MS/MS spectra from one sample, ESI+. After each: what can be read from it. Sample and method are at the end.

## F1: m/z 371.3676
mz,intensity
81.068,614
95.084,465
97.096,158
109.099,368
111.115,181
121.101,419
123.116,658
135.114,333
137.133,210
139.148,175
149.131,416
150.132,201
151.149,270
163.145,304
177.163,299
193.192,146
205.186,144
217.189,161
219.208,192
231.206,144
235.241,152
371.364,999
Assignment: The ion is C27H47+. Observed at 598 s.

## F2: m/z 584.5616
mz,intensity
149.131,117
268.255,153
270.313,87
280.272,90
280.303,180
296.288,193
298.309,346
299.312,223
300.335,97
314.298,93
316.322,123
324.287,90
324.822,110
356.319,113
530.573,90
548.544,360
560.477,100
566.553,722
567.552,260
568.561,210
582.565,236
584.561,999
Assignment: The ion is C36H74NO4+. This scan alone may not settle the call. Observed at 598 s.

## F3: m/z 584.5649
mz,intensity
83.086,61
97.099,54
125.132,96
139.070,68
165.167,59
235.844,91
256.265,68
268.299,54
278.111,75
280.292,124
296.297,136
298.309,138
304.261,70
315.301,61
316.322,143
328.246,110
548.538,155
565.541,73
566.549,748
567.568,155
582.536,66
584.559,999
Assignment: C36H74NO4+; most likely C36H73NO4 as [M+H]+. No structure assigned. This scan alone may not settle the call. (p = 0.77). Observed at 599 s.
Peak assignments: 83.086 C6H11+; 125.132 C9H17+; 268.299 C18H38N+; 298.309 C19H40NO+; 304.261 C20H34NO+; 316.322 C19H42NO2+; 548.538 C36H70NO2+ (2 H2O lost); 566.549 C36H72NO3+ (H2O lost); 584.559 C36H74NO4+ (precursor)

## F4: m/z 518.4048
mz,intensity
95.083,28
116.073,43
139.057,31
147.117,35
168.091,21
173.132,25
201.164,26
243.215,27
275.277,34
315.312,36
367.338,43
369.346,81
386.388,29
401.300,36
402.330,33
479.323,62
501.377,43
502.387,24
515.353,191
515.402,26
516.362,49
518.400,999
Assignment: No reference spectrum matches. No confident formula. Mass differences fit NH3 to 501.377. By mass alone: 173.132 C13H17+, 147.117 C11H15+. Observed at 600 s.

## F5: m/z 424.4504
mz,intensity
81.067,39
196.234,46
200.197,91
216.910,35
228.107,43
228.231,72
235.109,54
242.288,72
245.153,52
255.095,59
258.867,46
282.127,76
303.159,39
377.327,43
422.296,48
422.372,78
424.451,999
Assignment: Ion formula probably C28H58NO+. This scan alone may not settle the call. Observed at 601 s.

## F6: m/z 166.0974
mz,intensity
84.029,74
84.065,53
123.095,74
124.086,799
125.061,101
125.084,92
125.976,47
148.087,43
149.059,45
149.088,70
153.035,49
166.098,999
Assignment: C8H12N3O+; most likely C8H11N3O as [M+H]+. No structure assigned. (p = 0.74). Observed at 602 s.
Peak assignments: 124.086 C6H10N3+ (C2H2O lost); 148.087 C8H10N3+ (H2O lost); 166.098 C8H12N3O+ (precursor)
Candidates for C8H11N3O [M+H]+, with the chance of each: CC(=O)Nc1cc(C)cc(N)n1 (in silico) (7%); CC(=O)Nc1ccc(C)c(N)n1 (in silico) (4%); CC(=O)Nc1nc(N)ccc1C (in silico) (3%); something else (86%)

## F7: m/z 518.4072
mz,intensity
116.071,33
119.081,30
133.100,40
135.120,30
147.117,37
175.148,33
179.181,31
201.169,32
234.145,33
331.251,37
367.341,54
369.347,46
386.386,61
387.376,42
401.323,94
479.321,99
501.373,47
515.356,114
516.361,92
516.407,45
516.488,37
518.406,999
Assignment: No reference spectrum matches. No confident formula. By mass alone: 147.117 C11H15+, 116.071 C5H10NO2+. Observed at 603 s.

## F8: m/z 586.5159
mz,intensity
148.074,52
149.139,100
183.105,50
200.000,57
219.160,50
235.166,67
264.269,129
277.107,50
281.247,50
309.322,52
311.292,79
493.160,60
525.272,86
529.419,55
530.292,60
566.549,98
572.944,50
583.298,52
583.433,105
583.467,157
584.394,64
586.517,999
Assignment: The ion is C36H69NNaO3+. This ion alone may not settle the call. Observed at 605 s.

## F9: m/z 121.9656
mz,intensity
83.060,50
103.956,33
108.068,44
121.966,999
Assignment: Likely inorganic or metal-containing ion. This scan alone may not settle the call. (p = 0.56). Observed at 607 s.

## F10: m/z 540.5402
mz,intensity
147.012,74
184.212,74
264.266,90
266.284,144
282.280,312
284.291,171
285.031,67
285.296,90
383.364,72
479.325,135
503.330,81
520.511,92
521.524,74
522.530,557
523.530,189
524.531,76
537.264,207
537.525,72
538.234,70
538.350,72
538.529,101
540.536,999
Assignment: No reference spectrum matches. No confident formula. Mass differences fit H2O to 522.530. Observed at 608 s.

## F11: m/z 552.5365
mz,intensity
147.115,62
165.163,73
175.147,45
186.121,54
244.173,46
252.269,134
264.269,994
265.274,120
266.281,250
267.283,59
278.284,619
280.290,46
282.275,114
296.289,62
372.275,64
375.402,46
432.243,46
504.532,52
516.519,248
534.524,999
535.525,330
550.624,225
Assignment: C35H70NO3+; most likely C35H69NO3 as [M+H]+. No structure assigned. Class: Sphingolipids. This scan alone may not settle the call. (p = 0.81). Observed at 611 s.
Peak assignments: 165.163 C12H21+; 175.147 C13H19+; 252.269 C17H34N+; 264.269 C18H34N+; 278.284 C19H36N+; 534.524 C35H68NO2+ (H2O lost)

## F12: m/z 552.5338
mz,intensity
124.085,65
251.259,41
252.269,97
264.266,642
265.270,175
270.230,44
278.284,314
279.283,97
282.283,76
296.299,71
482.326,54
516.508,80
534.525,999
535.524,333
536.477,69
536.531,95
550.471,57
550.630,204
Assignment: C35H70NO3+; most likely C35H69NO3 as [M+H]+. No structure assigned. This scan alone may not settle the call. (p = 0.87). Observed at 612 s.
Peak assignments: 252.269 C17H34N+; 264.266 C18H34N+; 278.284 C19H36N+; 534.525 C35H68NO2+ (H2O lost)

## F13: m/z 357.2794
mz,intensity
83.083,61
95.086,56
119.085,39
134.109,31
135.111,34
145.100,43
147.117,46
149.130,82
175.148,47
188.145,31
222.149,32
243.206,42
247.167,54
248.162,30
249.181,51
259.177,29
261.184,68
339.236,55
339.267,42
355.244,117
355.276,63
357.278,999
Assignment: The ion is C24H37O2+. Observed at 617 s.

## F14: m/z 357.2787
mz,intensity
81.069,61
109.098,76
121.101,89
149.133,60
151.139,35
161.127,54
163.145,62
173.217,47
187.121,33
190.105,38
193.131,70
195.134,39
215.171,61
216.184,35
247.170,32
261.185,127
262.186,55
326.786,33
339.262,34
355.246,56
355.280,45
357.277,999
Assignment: Ion formula probably C24H37O2+. Observed at 618 s.

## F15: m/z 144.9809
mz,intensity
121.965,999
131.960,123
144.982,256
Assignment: Likely inorganic or metal-containing ion. (p = 0.80). Observed at 622 s.

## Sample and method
Organism: Homo sapiens
Acquired on: maXis impact HD
Material: stool (fecal swab)
Method: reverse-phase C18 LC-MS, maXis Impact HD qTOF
Extract: 90% ethanol-water
Project: American Gut Phase 1 - Metabolomics
Keywords: human, stool, fecal, metabolome
